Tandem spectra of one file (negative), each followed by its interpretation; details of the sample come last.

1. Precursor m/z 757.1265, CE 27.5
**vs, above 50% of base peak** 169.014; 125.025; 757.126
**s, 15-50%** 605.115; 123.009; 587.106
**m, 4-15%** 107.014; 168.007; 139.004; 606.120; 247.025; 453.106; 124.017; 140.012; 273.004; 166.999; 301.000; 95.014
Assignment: [M-H]- of C34H30O20; a weak lead is COc1cc(OC2OC(COC(=O)c3cc(O)c(O)c(O)c3)C(O)C(OC(=O)c3cc(O)c(O)c(O)c3)C2OC(=O)c2cc(O)c(O)c(O)c2)ccc1O or something close to it. (p = 0.51).
Peak formulas, by exact mass: m/z 757.126 precursor | m/z 605.115 C27H25O16- | m/z 587.106 C27H23O15- | m/z 453.106 C20H21O12- | m/z 247.025 C12H7O6- | m/z 169.014 C7H5O5- | m/z 168.007 C7H4O5-• | m/z 125.025 C6H5O3- | m/z 95.014 C5H3O2-
Ranked candidates for C34H30O20 [M-H]-: 0.35 COc1cc(OC2OC(COC(=O)c3cc(O)c(O)c(O)c3)C(O)C(OC(=O)c3cc(O)c(O)c(O)c3)C2OC(=O)c2cc(O)c(O)c(O)c2)ccc1O | 0.65 not listed

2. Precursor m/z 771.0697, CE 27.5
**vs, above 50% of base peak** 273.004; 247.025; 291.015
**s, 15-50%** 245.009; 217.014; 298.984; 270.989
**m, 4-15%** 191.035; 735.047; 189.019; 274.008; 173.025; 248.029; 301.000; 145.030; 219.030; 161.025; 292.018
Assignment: C33H23O22-; most likely C33H24O22 as [M-H]-. No structure assigned. Likely class: Tannins. (p = 0.85).
Peak formulas, by exact mass: m/z 735.047 C33H19O20- (2 H2O lost) | m/z 291.015 C13H7O8- | m/z 247.025 C12H7O6- | m/z 219.030 C11H7O5- | m/z 191.035 C10H7O4- | m/z 161.025 C9H5O3- | m/z 145.030 C9H5O2-

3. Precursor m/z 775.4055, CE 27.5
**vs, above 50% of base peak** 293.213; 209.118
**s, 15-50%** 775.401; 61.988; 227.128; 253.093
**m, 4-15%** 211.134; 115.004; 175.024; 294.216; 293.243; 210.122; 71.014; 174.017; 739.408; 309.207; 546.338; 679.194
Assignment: Small ions: 115.004 C4H3O4-, 71.014 C3H3O2-.

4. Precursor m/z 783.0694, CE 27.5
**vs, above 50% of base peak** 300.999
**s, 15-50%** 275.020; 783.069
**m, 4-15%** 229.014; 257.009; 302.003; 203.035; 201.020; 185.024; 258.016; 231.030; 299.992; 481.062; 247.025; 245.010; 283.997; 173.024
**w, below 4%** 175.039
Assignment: [M-H]- of C34H24O22; a weak lead is O=C1OC2C(O)OC3COC(=O)c4cc(O)c(O)c(O)c4-c4c(cc(O)c(O)c4O)C(=O)OC3C2OC(=O)c2cc(O)c(O)c(O)c2-c2cc1c(O)c(O)c2O or something close to it. Likely class: Tannins. (p = 0.52).
Peak formulas, by exact mass: m/z 783.069 precursor | m/z 275.020 C13H7O7- | m/z 247.025 C12H7O6- | m/z 231.030 C12H7O5- | m/z 203.035 C11H7O4-
Ranked candidates for C34H24O22 [M-H]-: 0.35 Pedunculagin, O=C1OCC2OC(O)C3OC(=O)c4cc(O)c(O)c(O)c4-c4c(cc(O)c(O)c4O)C(=O)OC3C2OC(=O)c2cc(O)c(O)c(O)c2-c2c1cc(O)c(O)c2O | 0.05 O=C1OCC2OC(O)C3OC(=O)c4cc(O)c(O)c(O)c4-c4c(cc(O)c(O)c4O)C(=O)OC2C3OC(=O)c2cc(O)c(O)c(O)c2-c2c1cc(O)c(O)c2O | 0.04 O=C1OC2C(O)OC3COC(=O)c4cc(O)c(O)c(O)c4-c4c(cc(O)c(O)c4O)C(=O)OC3C2OC(=O)c2cc(O)c(O)c(O)c2-c2cc1c(O)c(O)c2O | 0.03 O=C1OCC2OC3OC(=O)c4cc(O)c(O)c(O)c4-c4c(cc(O)c(O)c4O)C(=O)OC(C3O)C2OC(=O)c2cc(O)c(O)c(O)c2-c2c1cc(O)c(O)c2O | 0.53 not listed

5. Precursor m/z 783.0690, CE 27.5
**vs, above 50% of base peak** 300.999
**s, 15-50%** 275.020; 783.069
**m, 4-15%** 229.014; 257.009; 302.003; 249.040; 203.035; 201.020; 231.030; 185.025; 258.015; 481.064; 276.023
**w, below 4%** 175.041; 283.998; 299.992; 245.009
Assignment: [M-H]- of C34H24O22; a weak lead is O=C1OC2C(O)OC3COC(=O)c4cc(O)c(O)c(O)c4-c4c(cc(O)c(O)c4O)C(=O)OC3C2OC(=O)c2cc(O)c(O)c(O)c2-c2cc1c(O)c(O)c2O or something close to it. Likely class: Tannins. (p = 0.52).
Peak formulas, by exact mass: m/z 783.069 precursor | m/z 275.020 C13H7O7- | m/z 249.040 C12H9O6- | m/z 231.030 C12H7O5- | m/z 203.035 C11H7O4-
Ranked candidates for C34H24O22 [M-H]-: 0.35 Pedunculagin, O=C1OCC2OC(O)C3OC(=O)c4cc(O)c(O)c(O)c4-c4c(cc(O)c(O)c4O)C(=O)OC3C2OC(=O)c2cc(O)c(O)c(O)c2-c2c1cc(O)c(O)c2O | 0.05 O=C1OCC2OC(O)C3OC(=O)c4cc(O)c(O)c(O)c4-c4c(cc(O)c(O)c4O)C(=O)OC2C3OC(=O)c2cc(O)c(O)c(O)c2-c2c1cc(O)c(O)c2O | 0.04 O=C1OC2C(O)OC3COC(=O)c4cc(O)c(O)c(O)c4-c4c(cc(O)c(O)c4O)C(=O)OC3C2OC(=O)c2cc(O)c(O)c(O)c2-c2cc1c(O)c(O)c2O | 0.03 O=C1OCC2OC3OC(=O)c4cc(O)c(O)c(O)c4-c4c(cc(O)c(O)c4O)C(=O)OC(C3O)C2OC(=O)c2cc(O)c(O)c(O)c2-c2c1cc(O)c(O)c2O | 0.53 not listed

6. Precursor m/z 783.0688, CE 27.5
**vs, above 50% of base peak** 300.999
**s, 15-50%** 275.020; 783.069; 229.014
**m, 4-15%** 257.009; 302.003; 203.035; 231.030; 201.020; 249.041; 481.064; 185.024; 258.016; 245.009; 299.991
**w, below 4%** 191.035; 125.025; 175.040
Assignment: [M-H]- of C34H24O22; a weak lead is O=C1OC2C(O)OC3COC(=O)c4cc(O)c(O)c(O)c4-c4c(cc(O)c(O)c4O)C(=O)OC3C2OC(=O)c2cc(O)c(O)c(O)c2-c2cc1c(O)c(O)c2O or something close to it. Likely class: Tannins. (p = 0.52).
Peak formulas, by exact mass: m/z 783.069 precursor | m/z 275.020 C13H7O7- | m/z 249.041 C12H9O6- | m/z 231.030 C12H7O5- | m/z 203.035 C11H7O4-
Ranked candidates for C34H24O22 [M-H]-: 0.35 Pedunculagin, O=C1OCC2OC(O)C3OC(=O)c4cc(O)c(O)c(O)c4-c4c(cc(O)c(O)c4O)C(=O)OC3C2OC(=O)c2cc(O)c(O)c(O)c2-c2c1cc(O)c(O)c2O | 0.05 O=C1OCC2OC(O)C3OC(=O)c4cc(O)c(O)c(O)c4-c4c(cc(O)c(O)c4O)C(=O)OC2C3OC(=O)c2cc(O)c(O)c(O)c2-c2c1cc(O)c(O)c2O | 0.04 O=C1OC2C(O)OC3COC(=O)c4cc(O)c(O)c(O)c4-c4c(cc(O)c(O)c4O)C(=O)OC3C2OC(=O)c2cc(O)c(O)c(O)c2-c2cc1c(O)c(O)c2O | 0.03 O=C1OCC2OC3OC(=O)c4cc(O)c(O)c(O)c4-c4c(cc(O)c(O)c4O)C(=O)OC(C3O)C2OC(=O)c2cc(O)c(O)c(O)c2-c2c1cc(O)c(O)c2O | 0.53 not listed

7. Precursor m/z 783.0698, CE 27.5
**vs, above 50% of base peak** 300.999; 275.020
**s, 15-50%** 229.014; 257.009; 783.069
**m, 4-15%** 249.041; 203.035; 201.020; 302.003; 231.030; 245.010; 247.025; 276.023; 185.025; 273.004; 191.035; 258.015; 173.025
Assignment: [M-H]- of C34H24O22; a weak lead is O=C1OC2C(O)OC3COC(=O)c4cc(O)c(O)c(O)c4-c4c(cc(O)c(O)c4O)C(=O)OC3C2OC(=O)c2cc(O)c(O)c(O)c2-c2cc1c(O)c(O)c2O or something close to it. Likely class: Tannins. (p = 0.52).
Peak formulas, by exact mass: m/z 783.069 precursor | m/z 275.020 C13H7O7- | m/z 249.041 C12H9O6- | m/z 247.025 C12H7O6- | m/z 231.030 C12H7O5- | m/z 203.035 C11H7O4- | m/z 191.035 C10H7O4-
Ranked candidates for C34H24O22 [M-H]-: 0.35 Pedunculagin, O=C1OCC2OC(O)C3OC(=O)c4cc(O)c(O)c(O)c4-c4c(cc(O)c(O)c4O)C(=O)OC3C2OC(=O)c2cc(O)c(O)c(O)c2-c2c1cc(O)c(O)c2O | 0.05 O=C1OCC2OC(O)C3OC(=O)c4cc(O)c(O)c(O)c4-c4c(cc(O)c(O)c4O)C(=O)OC2C3OC(=O)c2cc(O)c(O)c(O)c2-c2c1cc(O)c(O)c2O | 0.04 O=C1OC2C(O)OC3COC(=O)c4cc(O)c(O)c(O)c4-c4c(cc(O)c(O)c4O)C(=O)OC3C2OC(=O)c2cc(O)c(O)c(O)c2-c2cc1c(O)c(O)c2O | 0.03 O=C1OCC2OC3OC(=O)c4cc(O)c(O)c(O)c4-c4c(cc(O)c(O)c4O)C(=O)OC(C3O)C2OC(=O)c2cc(O)c(O)c(O)c2-c2c1cc(O)c(O)c2O | 0.53 not listed

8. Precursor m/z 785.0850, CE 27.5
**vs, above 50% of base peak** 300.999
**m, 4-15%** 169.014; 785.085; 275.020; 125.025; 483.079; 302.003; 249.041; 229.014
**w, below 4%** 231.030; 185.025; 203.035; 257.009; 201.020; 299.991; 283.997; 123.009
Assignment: C34H25O22-; most likely C34H26O22 as [M-H]-. No structure assigned. Likely class: Tannins. (p = 0.99).
Peak formulas, by exact mass: m/z 785.085 precursor | m/z 275.020 C13H7O7- | m/z 249.041 C12H9O6- | m/z 169.014 C7H5O5- | m/z 125.025 C6H5O3-
Ranked candidates for C34H26O22 [M-H]-: 0.09 Tellimagrandin I, O=CC(OC(=O)c1cc(O)c(O)c(O)c1)C(OC(=O)c1cc(O)c(O)c(O)c1)C1OC(=O)c2cc(O)c(O)c(O)c2-c2c(cc(O)c(O)c2O)C(=O)OCC1O | 0.06 O=C(OCC1OC(OC(=O)c2cc(O)c(O)c(O)c2)C(O)C2OC(=O)c3cc(O)c(O)c(O)c3-c3c(cc(O)c(O)c3O)C(=O)OC12)c1cc(O)c(O)c(O)c1 | 0.85 not listed

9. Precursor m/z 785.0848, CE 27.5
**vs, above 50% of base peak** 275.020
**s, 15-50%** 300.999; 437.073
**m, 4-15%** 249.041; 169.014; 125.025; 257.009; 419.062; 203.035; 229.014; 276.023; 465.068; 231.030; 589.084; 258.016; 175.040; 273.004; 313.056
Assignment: C34H25O22-; most likely C34H26O22 as [M-H]-. No structure assigned. Likely class: Tannins. (p = 0.94).
Peak formulas, by exact mass: m/z 589.084 C26H21O16- | m/z 465.068 C20H17O13- | m/z 437.073 C19H17O12- | m/z 419.062 C19H15O11- | m/z 313.056 C13H13O9- | m/z 275.020 C13H7O7- | m/z 249.041 C12H9O6- | m/z 231.030 C12H7O5- | m/z 203.035 C11H7O4- | m/z 175.040 C10H7O3- | m/z 169.014 C7H5O5- | m/z 125.025 C6H5O3-
Ranked candidates for C34H26O22 [M-H]-: 0.09 Tellimagrandin I, O=CC(OC(=O)c1cc(O)c(O)c(O)c1)C(OC(=O)c1cc(O)c(O)c(O)c1)C1OC(=O)c2cc(O)c(O)c(O)c2-c2c(cc(O)c(O)c2O)C(=O)OCC1O | 0.06 O=C(OCC1OC(OC(=O)c2cc(O)c(O)c(O)c2)C(O)C2OC(=O)c3cc(O)c(O)c(O)c3-c3c(cc(O)c(O)c3O)C(=O)OC12)c1cc(O)c(O)c(O)c1 | 0.85 not listed

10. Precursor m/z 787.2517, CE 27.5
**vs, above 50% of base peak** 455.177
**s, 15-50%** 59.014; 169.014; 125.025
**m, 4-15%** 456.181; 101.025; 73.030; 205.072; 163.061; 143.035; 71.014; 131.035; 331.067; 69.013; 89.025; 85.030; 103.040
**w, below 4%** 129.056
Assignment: Small ions: 163.061 C6H11O5-, 143.035 C6H7O4-, 131.035 C5H7O4-, 125.025 C6H5O3-, 101.025 C4H5O3-, 89.025 C3H5O3-, 73.030 C3H5O2-, 71.014 C3H3O2-, 59.014 C2H3O2-.

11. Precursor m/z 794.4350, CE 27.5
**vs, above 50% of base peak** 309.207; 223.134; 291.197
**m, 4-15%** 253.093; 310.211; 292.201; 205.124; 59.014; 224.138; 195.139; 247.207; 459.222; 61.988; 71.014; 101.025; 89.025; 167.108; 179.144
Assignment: Small ions: 101.025 C4H5O3-, 71.014 C3H3O2-, 59.014 C2H3O2-.

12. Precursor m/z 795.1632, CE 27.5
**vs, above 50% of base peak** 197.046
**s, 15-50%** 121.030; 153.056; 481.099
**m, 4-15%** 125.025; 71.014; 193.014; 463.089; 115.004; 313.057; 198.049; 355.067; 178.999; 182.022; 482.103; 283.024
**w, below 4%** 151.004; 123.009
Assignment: Small ions: 153.056 C8H9O3-, 125.025 C6H5O3-, 115.004 C4H3O4-, 71.014 C3H3O2-.

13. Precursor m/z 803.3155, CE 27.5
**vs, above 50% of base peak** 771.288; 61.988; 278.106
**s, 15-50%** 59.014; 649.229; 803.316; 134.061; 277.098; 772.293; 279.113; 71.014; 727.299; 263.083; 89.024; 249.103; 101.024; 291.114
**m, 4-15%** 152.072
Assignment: Losses from the precursor: CH4O to 771.288. Small ions: 152.072 C8H10NO2-, 101.024 C4H5O3-, 89.024 C3H5O3-, 71.014 C3H3O2-, 59.014 C2H3O2-. Commonly read as 89.024 (lactate), though other structures fit.

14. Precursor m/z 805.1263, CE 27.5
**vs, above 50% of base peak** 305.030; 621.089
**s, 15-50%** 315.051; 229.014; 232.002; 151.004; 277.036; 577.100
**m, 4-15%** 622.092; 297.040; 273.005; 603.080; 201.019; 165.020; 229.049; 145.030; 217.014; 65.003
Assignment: C38H29O20-; most likely C38H30O20 as [M-H]-. No structure assigned. (p = 0.84).
Peak formulas, by exact mass: m/z 621.089 C30H21O15- | m/z 603.080 C30H19O14- | m/z 577.100 C29H21O13- | m/z 315.051 C16H11O7- | m/z 305.030 C14H9O8- | m/z 297.040 C16H9O6- | m/z 277.036 C13H9O7- | m/z 165.020 C8H5O4- | m/z 145.030 C9H5O2- | m/z 65.003 C4HO-

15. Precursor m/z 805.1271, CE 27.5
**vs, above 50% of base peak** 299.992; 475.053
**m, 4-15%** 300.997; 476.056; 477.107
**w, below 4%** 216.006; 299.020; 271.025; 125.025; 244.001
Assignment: Tentative composition C38H29O20-. (p = 0.79).
Peak formulas, by exact mass: m/z 475.053 C21H15O13-

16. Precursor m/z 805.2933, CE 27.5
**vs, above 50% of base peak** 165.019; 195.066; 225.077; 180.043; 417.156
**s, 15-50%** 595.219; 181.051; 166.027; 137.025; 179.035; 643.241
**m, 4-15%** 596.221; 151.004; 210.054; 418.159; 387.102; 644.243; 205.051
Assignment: [M-H]- of C39H50O18; a weak lead is COc1cc(C(O)C(CO)Oc2c(OC)cc(C3OCC4C(c5cc(OC)c(OC6OC(CO)C(O)C(O)C6O)c(OC)c5)OCC34)cc2OC)cc(OC)c1O or something close to it. Likely class: Lignan glycosides. (p = 0.52).
Peak formulas, by exact mass: m/z 643.241 C33H39O13- | m/z 595.219 C32H35O11- | m/z 417.156 C22H25O8- | m/z 387.102 C27H15O3- | m/z 225.077 C11H13O5- | m/z 205.051 C11H9O4- | m/z 195.066 C10H11O4- | m/z 181.051 C9H9O4- | m/z 180.043 C9H8O4-• | m/z 179.035 C9H7O4- | m/z 166.027 C8H6O4-• | m/z 165.019 C8H5O4- | m/z 137.025 C7H5O3-

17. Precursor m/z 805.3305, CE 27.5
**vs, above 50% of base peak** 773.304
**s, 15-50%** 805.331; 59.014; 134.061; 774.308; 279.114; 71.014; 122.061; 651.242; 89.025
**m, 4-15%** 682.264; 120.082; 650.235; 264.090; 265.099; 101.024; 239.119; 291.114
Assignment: [M-H]- of C41H50N4O13; a weak lead is C=CC1=C(C)C(Cc2[nH]c(C3c4[nH]c(Cc5[nH]c(C=O)c(C)c5CCOC5OC(CO)C(O)C(O)C5O)c(C)c4C(=O)C3C(=O)OC)c(CCC(=O)O)c2C)NC1=O or something close to it. Likely class: Tetrapyrroles and derivatives. (p = 0.62).
Peak formulas, by exact mass: m/z 805.331 precursor | m/z 773.304 C40H45N4O12- (CH4O lost) | m/z 682.264 C34H40N3O12- | m/z 650.235 C33H36N3O11- | m/z 291.114 C18H15N2O2- | m/z 279.114 C17H15N2O2- | m/z 265.099 C16H13N2O2- | m/z 264.090 C16H12N2O2-• | m/z 239.119 C15H15N2O- | m/z 134.061 C8H8NO- | m/z 122.061 C7H8NO- | m/z 120.082 C8H10N- | m/z 101.024 C4H5O3- | m/z 89.025 C3H5O3- | m/z 71.014 C3H3O2- | m/z 59.014 C2H3O2-
Ranked candidates for C41H50N4O13 [M-H]-: 0.62 C=CC1=C(C)C(Cc2[nH]c(C3c4[nH]c(Cc5[nH]c(C=O)c(C)c5CCOC5OC(CO)C(O)C(O)C5O)c(C)c4C(=O)C3C(=O)OC)c(CCC(=O)O)c2C)NC1=O | 0.38 not listed

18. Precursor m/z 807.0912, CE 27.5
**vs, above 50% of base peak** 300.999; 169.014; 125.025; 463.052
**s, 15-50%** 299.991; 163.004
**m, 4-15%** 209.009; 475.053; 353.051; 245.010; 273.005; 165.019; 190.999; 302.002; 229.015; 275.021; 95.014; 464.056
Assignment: C33H27O24-; most likely C33H28O24 as [M-H]-. No structure assigned. Likely class: Tannins. (p = 0.73).
Peak formulas, by exact mass: m/z 475.053 C21H15O13- | m/z 463.052 C20H15O13- | m/z 275.021 C13H7O7- | m/z 209.009 C9H5O6- | m/z 169.014 C7H5O5- | m/z 165.019 C8H5O4- | m/z 125.025 C6H5O3- | m/z 95.014 C5H3O2-

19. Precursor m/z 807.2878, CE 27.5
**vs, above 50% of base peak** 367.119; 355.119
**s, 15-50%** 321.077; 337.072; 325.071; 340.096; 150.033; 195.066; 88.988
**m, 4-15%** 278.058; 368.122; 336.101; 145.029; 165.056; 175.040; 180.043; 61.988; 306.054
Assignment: Tentative composition C42H47O16-. Likely class: 2-arylbenzofuran flavonoids. (p = 0.85).
Peak formulas, by exact mass: m/z 367.119 C21H19O6- | m/z 355.119 C20H19O6- | m/z 340.096 C19H16O6-• | m/z 337.072 C19H13O6- | m/z 336.101 C20H16O5-• | m/z 325.071 C18H13O6- | m/z 321.077 C19H13O5- | m/z 306.054 C18H10O5-• | m/z 278.058 C17H10O4-• | m/z 195.066 C10H11O4- | m/z 180.043 C9H8O4-• | m/z 175.040 C10H7O3- | m/z 165.056 C9H9O3- | m/z 150.033 C8H6O3-• | m/z 145.029 C9H5O2- | m/z 88.988 C2HO4-

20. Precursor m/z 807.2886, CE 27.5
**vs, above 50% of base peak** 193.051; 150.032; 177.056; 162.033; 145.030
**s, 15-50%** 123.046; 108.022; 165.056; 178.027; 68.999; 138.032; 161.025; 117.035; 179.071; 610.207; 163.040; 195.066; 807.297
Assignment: Small ions: 123.046 C7H7O2-.

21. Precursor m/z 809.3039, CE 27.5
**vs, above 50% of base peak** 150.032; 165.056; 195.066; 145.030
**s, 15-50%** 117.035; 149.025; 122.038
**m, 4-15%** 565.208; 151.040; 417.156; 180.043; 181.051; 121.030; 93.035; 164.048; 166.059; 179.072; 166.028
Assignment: [M-H]- of C42H50O16; a weak lead is COc1cc(C(O)C(CO)Oc2c(OC)cc(C3OCC4C(c5cc(OC)c(OC(CO)C(O)c6ccc(O)c(OC)c6)c(OC)c5)OCC34)cc2OC)ccc1O or something close to it. (p = 0.52).
Peak formulas, by exact mass: m/z 565.208 C31H33O10- | m/z 417.156 C22H25O8- | m/z 195.066 C10H11O4- | m/z 181.051 C9H9O4- | m/z 179.072 C10H11O3- | m/z 165.056 C9H9O3- | m/z 151.040 C8H7O3- | m/z 150.032 C8H6O3-• | m/z 149.025 C8H5O3- | m/z 145.030 C9H5O2- | m/z 122.038 C7H6O2-• | m/z 121.030 C7H5O2- | m/z 117.035 C8H5O- | m/z 93.035 C6H5O-
Ranked candidates for C42H50O16 [M-H]-: 0.17 COc1cc(C(O)C(CO)Oc2c(OC)cc(C3OCC4C(c5cc(OC)c(OC(CO)C(O)c6ccc(O)c(OC)c6)c(OC)c5)OCC34)cc2OC)ccc1O | 0.08 COc1cc(C(O)C(CO)Oc2ccc(C(O)C(CO)Oc3c(OC)cc(C4OCC5C(c6cc(OC)c(O)c(OC)c6)OCC45)cc3OC)cc2OC)ccc1O | 0.03 COc1cc(C(O)C(CO)Oc2c(OC)cc(C3OCC4C(c5cc(OC)c(OC(CO)C(O)c6cccc(O)c6OC)c(OC)c5)OCC34)cc2OC)ccc1O | 0.72 not listed

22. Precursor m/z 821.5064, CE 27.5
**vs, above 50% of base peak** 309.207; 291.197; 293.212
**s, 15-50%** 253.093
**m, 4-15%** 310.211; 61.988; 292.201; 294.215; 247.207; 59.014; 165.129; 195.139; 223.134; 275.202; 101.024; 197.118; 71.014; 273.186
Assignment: Small ions: 165.129 C11H17O-, 101.024 C4H5O3-, 59.014 C2H3O2-.

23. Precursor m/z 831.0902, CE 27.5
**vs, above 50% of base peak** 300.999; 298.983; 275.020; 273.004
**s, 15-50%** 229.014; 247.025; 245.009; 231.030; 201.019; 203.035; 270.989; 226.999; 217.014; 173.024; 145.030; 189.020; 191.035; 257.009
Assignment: C35H27O24-; most likely C35H28O24 as [M-H]-. No structure assigned. Likely class: Tannins. (p = 0.87).
Peak formulas, by exact mass: m/z 275.020 C13H7O7- | m/z 247.025 C12H7O6- | m/z 231.030 C12H7O5- | m/z 203.035 C11H7O4- | m/z 191.035 C10H7O4- | m/z 145.030 C9H5O2-

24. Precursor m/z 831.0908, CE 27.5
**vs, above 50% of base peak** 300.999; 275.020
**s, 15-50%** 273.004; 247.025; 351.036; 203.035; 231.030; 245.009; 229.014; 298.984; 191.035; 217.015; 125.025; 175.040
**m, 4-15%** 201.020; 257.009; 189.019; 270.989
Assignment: C35H27O24-; most likely C35H28O24 as [M-H]-. No structure assigned. (p = 0.85).
Peak formulas, by exact mass: m/z 351.036 C15H11O10- | m/z 275.020 C13H7O7- | m/z 247.025 C12H7O6- | m/z 231.030 C12H7O5- | m/z 203.035 C11H7O4- | m/z 191.035 C10H7O4- | m/z 175.040 C10H7O3- | m/z 125.025 C6H5O3-

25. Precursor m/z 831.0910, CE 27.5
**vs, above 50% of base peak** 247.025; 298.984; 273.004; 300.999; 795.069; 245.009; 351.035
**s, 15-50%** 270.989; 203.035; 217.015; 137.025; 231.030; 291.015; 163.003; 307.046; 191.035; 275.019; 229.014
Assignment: C35H27O24-; most likely C35H28O24 as [M-H]-. No structure assigned. (p = 0.83).
Peak formulas, by exact mass: m/z 795.069 C35H23O22- (2 H2O lost) | m/z 351.035 C15H11O10- | m/z 307.046 C14H11O8- | m/z 291.015 C13H7O8- | m/z 275.019 C13H7O7- | m/z 247.025 C12H7O6- | m/z 231.030 C12H7O5- | m/z 203.035 C11H7O4- | m/z 191.035 C10H7O4- | m/z 137.025 C7H5O3-

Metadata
Study organism: Persicaria chinensis
Acquired on: Q Exactive
Title: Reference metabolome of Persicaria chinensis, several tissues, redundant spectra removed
